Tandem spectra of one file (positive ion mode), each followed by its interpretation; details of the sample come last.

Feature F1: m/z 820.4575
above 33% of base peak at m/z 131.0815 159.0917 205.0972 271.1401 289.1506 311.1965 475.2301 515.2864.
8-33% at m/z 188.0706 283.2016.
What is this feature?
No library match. No formula scored well. Small ions: 159.0917 C10H11N2+, 131.0815 C5H11N2O2+. Retention time: 4.1 min.

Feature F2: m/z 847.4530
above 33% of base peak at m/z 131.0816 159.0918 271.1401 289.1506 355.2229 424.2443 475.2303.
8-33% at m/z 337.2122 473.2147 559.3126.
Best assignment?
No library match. No formula scored well. Small ions: 159.0918 C10H11N2+, 131.0816 C5H11N2O2+. Retention time: 4.1 min.

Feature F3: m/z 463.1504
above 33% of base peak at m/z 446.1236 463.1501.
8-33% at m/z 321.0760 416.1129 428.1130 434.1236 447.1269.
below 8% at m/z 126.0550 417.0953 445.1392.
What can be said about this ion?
Best ion formula, uncertain: C25H23N2O7+. (p = 0.68). Retention time: 4.1 min.
Annotated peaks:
  321.0760: C19H13O5+ loss of C6H10N2O2
  416.1129: C24H18NO6+ loss of CH5NO
  417.0953: C24H17O7+ loss of CH6N2
  428.1130: C25H18NO6+ loss of H2O + NH3
  434.1236: C24H20NO7+ loss of CH3N
  445.1392: C25H21N2O6+ loss of H2O
  446.1236: C25H20NO7+ loss of NH3
  463.1501: C25H23N2O7+ precursor

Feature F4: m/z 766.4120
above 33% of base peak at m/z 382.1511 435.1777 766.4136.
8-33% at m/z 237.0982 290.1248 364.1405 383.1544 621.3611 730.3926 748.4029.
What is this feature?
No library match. No formula scored well. Neutral losses: H2O to 748.4029, 2 H2O to 730.3926. Retention time: 4.0 min.

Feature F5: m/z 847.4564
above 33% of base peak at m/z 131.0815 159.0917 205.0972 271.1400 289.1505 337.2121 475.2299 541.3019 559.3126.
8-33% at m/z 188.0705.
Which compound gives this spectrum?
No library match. No formula scored well. Small ions: 159.0917 C10H11N2+, 131.0815 C5H11N2O2+. Retention time: 3.9 min.

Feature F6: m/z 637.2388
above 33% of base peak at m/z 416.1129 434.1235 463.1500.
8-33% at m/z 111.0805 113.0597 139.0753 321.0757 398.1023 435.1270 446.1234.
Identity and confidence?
Best ion formula, uncertain: C33H37N2O11+. This ion alone may not settle the call. (p = 0.84). Retention time: 4.0 min.
Annotated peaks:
  111.0805: C7H11O+
  113.0597: C6H9O2+
  139.0753: C8H11O2+
  321.0757: C19H13O5+
  398.1023: C24H16NO5+
  416.1129: C24H18NO6+
  434.1235: C24H20NO7+
  446.1234: C25H20NO7+ loss of C8H17NO4
  463.1500: C25H23N2O7+ loss of C8H14O4

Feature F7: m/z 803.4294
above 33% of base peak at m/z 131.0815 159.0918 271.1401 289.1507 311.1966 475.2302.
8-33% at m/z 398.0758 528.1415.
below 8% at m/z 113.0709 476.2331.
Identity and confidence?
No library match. No formula scored well. Small ions: 159.0918 C10H11N2+, 131.0815 C5H11N2O2+, 113.0709 C5H9N2O+. Retention time: 4.0 min.

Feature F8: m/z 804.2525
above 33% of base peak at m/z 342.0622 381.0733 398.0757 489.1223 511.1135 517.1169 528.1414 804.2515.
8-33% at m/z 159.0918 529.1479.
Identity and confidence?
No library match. No formula scored well. Small ions: 159.0918 C10H11N2+. Retention time: 3.8 min.

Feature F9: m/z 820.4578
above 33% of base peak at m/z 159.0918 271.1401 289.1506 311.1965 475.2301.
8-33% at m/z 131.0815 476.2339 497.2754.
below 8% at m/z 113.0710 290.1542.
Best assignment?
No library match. No formula scored well. Small ions: 159.0918 C10H11N2+, 131.0815 C5H11N2O2+, 113.0710 C5H9N2O+. Retention time: 4.0 min.

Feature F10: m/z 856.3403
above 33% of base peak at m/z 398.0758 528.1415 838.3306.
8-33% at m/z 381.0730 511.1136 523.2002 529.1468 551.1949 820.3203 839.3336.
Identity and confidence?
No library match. No formula scored well. Neutral losses: H2O to 838.3306, 2 H2O to 820.3203. Retention time: 3.9 min.

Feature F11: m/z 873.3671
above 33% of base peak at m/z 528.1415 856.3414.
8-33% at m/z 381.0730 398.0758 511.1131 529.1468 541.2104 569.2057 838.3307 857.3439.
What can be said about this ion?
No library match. No formula scored well. Neutral losses: NH3 to 856.3414, H2O + NH3 to 838.3307. Retention time: 4.1 min.

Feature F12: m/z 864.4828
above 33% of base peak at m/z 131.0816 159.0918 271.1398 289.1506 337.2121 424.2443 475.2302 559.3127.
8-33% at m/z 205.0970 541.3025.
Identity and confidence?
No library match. No formula scored well. Small ions: 159.0918 C10H11N2+, 131.0816 C5H11N2O2+. Retention time: 4.0 min.

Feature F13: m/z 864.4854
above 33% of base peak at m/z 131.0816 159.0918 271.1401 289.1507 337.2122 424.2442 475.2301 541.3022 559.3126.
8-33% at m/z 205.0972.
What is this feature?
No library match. No formula scored well. Small ions: 159.0918 C10H11N2+, 131.0816 C5H11N2O2+. Retention time: 4.0 min.

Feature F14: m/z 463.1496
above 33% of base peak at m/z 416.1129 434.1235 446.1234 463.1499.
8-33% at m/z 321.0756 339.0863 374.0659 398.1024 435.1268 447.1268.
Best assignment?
Probably not a sample metabolite as such: iron adduct ion, FeC18H33NO9+. (p = 0.55). Retention time: 3.9 min.

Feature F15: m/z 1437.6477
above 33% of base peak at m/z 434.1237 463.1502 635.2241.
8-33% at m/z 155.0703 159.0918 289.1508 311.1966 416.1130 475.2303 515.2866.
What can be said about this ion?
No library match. No formula scored well. Small ions: 159.0918 C10H11N2+, 155.0703 C8H11O3+. Retention time: 4.1 min.

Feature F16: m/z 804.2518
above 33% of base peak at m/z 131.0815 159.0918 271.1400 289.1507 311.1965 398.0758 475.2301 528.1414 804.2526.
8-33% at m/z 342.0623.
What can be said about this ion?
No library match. No formula scored well. Small ions: 159.0918 C10H11N2+, 131.0815 C5H11N2O2+. Retention time: 3.9 min.

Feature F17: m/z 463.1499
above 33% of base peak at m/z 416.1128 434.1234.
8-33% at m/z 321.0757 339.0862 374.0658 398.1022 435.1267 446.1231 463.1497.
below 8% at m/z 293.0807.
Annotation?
Probably not a sample metabolite as such: iron adduct ion, FeC18H33NO9+. (p = 0.55). Retention time: 3.8 min.

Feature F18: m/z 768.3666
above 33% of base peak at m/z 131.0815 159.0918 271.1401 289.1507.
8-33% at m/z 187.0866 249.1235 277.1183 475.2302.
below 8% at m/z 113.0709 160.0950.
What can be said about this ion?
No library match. No formula scored well. Small ions: 159.0918 C10H11N2+, 131.0815 C5H11N2O2+, 113.0709 C5H9N2O+. Retention time: 3.9 min.

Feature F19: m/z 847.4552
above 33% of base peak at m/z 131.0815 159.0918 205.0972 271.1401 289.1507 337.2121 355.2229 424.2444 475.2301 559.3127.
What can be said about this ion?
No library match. No formula scored well. Small ions: 159.0918 C10H11N2+, 131.0815 C5H11N2O2+. Retention time: 4.0 min.

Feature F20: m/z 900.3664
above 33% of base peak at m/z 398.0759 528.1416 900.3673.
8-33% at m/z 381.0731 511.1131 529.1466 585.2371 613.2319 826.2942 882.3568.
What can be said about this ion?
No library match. No formula scored well. Neutral losses: H2O to 882.3568. Retention time: 3.9 min.

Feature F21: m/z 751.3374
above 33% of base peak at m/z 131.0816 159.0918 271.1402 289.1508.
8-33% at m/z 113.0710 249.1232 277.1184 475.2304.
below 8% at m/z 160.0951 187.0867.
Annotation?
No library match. No formula scored well. Small ions: 159.0918 C10H11N2+, 131.0816 C5H11N2O2+, 113.0710 C5H9N2O+. Retention time: 4.0 min.

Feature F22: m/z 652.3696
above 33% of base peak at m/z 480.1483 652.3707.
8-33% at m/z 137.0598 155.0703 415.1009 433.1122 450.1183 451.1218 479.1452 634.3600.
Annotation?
Best ion formula, uncertain: C34H54NO11+. Much of the strong signal is not assigned to this ion. Retention time: 4.1 min.

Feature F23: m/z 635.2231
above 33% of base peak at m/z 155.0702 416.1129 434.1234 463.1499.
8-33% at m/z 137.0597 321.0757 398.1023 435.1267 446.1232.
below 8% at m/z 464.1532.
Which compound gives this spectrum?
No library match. Formula candidates: C33H35N2O11+ (score 0.10, explains 100%). Retention time: 4.1 min.

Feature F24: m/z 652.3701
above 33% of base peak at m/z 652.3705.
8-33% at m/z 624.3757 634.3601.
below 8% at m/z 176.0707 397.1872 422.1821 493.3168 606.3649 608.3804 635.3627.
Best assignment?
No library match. Formula candidates: C34H54NO11+ (score 0.80, explains 79%). Under C34H54NO11+: assigned ions: 634.3601 C34H52NO10+, 624.3757 C33H54NO10+, 608.3804 C33H54NO9+, 606.3649 C33H52NO9+, 493.3168 C28H45O7+, 422.1821 C21H28NO8+, 397.1872 C20H29O8+, 176.0707 C10H10NO2+. Neutral losses: H2O to 634.3601, CO to 624.3757, CO2 to 608.3804, CH2O2 to 606.3649. Retention time: 4.0 min.

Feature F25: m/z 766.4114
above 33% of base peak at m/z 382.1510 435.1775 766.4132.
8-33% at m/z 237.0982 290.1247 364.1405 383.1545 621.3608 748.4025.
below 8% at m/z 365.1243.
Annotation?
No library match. No formula scored well. Neutral losses: H2O to 748.4025. Retention time: 4.1 min.

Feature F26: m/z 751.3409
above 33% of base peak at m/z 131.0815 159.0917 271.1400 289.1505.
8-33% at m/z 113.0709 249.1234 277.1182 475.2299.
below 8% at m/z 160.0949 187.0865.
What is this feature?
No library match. No formula scored well. Small ions: 159.0917 C10H11N2+, 131.0815 C5H11N2O2+, 113.0709 C5H9N2O+. Retention time: 3.8 min.

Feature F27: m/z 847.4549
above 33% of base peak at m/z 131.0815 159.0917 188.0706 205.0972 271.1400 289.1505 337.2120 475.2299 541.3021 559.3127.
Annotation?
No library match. No formula scored well. Small ions: 159.0917 C10H11N2+, 131.0815 C5H11N2O2+. Retention time: 3.9 min.

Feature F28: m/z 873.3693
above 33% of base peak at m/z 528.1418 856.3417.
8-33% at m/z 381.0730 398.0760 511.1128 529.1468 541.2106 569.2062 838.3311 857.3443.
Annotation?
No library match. No formula scored well. Neutral losses: NH3 to 856.3417, H2O + NH3 to 838.3311. Retention time: 4.1 min.

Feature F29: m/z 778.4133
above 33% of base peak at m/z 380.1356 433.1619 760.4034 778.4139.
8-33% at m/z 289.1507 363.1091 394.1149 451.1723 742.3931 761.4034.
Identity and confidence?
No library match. No formula scored well. Neutral losses: H2O to 760.4034, 2 H2O to 742.3931. Retention time: 4.0 min.

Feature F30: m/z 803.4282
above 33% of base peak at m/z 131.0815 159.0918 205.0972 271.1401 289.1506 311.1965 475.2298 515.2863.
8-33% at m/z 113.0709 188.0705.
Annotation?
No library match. No formula scored well. Small ions: 159.0918 C10H11N2+, 131.0815 C5H11N2O2+, 113.0709 C5H9N2O+. Retention time: 4.1 min.

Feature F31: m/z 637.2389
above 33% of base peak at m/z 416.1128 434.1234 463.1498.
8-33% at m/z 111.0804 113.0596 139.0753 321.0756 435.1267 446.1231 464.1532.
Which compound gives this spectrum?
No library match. Formula candidates: C33H37N2O11+ (score 0.08, explains 100%). Retention time: 3.8 min.

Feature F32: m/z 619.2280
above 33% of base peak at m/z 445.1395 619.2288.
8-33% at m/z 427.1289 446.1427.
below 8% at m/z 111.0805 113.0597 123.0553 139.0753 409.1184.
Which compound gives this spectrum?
[M+H]+ of C33H34N2O10; best candidate, uncertain: Isoquinocycline A, CC(O)C1(O)C(O)CC(OC2c3cc4c(c(O)c3C3CC2(C)OC32C=C3CCN=C3N2)C(=O)c2cccc(O)c2C4=O)OC1C. Class: Naphthacenes. (p = 0.55). Retention time: 4.1 min.
Annotated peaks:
  113.0597: C6H9O2+
  123.0553: C6H7N2O+
  139.0753: C8H11O2+
  427.1289: C25H19N2O5+ loss of C8H16O5
  445.1395: C25H21N2O6+ loss of C8H14O4
  619.2288: C33H35N2O10+ precursor
Chance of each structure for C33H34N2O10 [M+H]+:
  Isoquinocycline A, CC(O)C1(O)C(O)CC(OC2c3cc4c(c(O)c3C3CC2(C)OC32C=C3CCN=C3N2)C(=O)c2cccc(O)c2C4=O)OC1C: 0.55
  none of these: 0.45

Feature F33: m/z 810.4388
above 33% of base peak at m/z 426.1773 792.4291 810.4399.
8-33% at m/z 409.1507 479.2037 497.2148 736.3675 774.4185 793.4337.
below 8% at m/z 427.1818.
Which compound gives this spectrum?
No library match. No formula scored well. Neutral losses: H2O to 792.4291, 2 H2O to 774.4185. Retention time: 3.8 min.

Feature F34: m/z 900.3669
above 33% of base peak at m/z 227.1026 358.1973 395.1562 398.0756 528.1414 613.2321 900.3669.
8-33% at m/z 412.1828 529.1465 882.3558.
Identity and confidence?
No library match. No formula scored well. Neutral losses: H2O to 882.3558. Retention time: 3.8 min.

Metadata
Organism or sample type: Streptomyces sp.
Acquired on: Q Exactive
Extract: methanol
Time: 14 days
Method: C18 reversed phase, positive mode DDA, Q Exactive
Medium: ISP-2 agar
Material: culture extract
Study: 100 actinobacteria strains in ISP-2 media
